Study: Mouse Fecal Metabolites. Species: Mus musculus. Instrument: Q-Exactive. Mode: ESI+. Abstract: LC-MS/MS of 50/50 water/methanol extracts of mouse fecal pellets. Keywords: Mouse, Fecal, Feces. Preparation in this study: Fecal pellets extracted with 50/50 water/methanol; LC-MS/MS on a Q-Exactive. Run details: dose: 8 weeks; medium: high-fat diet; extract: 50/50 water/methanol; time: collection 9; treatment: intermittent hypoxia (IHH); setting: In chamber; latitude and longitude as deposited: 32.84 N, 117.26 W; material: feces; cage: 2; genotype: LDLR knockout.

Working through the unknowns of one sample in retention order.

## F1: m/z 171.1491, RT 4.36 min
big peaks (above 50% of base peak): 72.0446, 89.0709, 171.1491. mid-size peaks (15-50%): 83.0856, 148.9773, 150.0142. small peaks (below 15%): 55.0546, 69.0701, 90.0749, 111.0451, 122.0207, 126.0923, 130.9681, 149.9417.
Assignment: [M+H]+ of C9H18N2O; best candidate, uncertain: 3-Cyclohexyl-1,1-dimethylurea, CN(C)C(=O)NC1CCCCC1.
Fragment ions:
  55.0546 C4H7+ loss of C5H12N2O
  69.0701 C5H9+ loss of C4H10N2O
  72.0446 C3H6NO+ loss of C6H13N
  83.0856 C6H11+ loss of C3H8N2O
  89.0709 C3H9N2O+ loss of C6H10
  171.1491 precursor
Chance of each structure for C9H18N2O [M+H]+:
  3-Cyclohexyl-1,1-dimethylurea, CN(C)C(=O)NC1CCCCC1, p=62%
  something else, p=38%

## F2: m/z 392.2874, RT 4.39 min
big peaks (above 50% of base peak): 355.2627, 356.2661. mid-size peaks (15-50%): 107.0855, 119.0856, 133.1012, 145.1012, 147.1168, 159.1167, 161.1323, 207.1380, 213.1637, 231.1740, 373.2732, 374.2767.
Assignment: Likely formula C24H38O4 ([M+H]+, ion C24H39O4+). Likely class: Steroids and steroid derivatives. The selected precursor is its M+1 isotope peak.

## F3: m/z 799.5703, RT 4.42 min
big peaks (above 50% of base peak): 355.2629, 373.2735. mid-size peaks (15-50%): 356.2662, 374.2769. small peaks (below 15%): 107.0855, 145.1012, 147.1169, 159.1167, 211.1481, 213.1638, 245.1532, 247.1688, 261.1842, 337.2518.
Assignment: Ion formula probably C48H79O9+. This ion alone may not settle the call.
Fragment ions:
  107.0855 C8H11+
  145.1012 C11H13+
  147.1169 C11H15+
  159.1167 C12H15+
  211.1481 C16H19+
  213.1638 C16H21+
  245.1532 C16H21O2+
  247.1688 C16H23O2+
  261.1842 C17H25O2+
  337.2518 C24H33O+
  355.2629 C24H35O2+
  373.2735 C24H37O3+
